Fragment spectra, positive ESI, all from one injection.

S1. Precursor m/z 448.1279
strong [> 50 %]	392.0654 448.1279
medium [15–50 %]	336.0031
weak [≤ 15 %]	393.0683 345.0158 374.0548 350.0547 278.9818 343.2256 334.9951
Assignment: Likely metal adduct ion. Retention 399 s.

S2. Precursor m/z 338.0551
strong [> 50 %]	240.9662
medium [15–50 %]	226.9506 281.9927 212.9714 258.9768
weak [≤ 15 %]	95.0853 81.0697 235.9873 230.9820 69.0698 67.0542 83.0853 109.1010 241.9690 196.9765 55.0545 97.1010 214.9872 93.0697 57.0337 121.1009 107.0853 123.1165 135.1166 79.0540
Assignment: Likely inorganic or metal-containing ion. Retention 402 s.

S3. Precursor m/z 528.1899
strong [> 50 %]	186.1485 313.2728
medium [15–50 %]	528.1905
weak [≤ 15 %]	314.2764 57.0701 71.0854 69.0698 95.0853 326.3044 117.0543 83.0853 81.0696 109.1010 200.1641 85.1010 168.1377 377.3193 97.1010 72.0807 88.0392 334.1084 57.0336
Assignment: Tentative composition C29H24FN7NaO+. A better scan would help confirm this. Retention 407 s.

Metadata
Organism or sample type: Alternaria
Mass spectrometer: Q Exactive
Study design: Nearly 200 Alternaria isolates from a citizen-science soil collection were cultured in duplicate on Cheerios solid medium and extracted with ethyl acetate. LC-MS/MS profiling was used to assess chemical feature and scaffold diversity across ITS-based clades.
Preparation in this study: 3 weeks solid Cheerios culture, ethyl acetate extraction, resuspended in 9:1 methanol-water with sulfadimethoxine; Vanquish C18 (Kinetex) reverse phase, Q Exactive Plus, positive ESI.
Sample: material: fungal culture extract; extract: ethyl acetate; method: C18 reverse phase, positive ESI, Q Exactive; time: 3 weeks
Dataset: Chemical and Genetic Fungal Diversity
Repository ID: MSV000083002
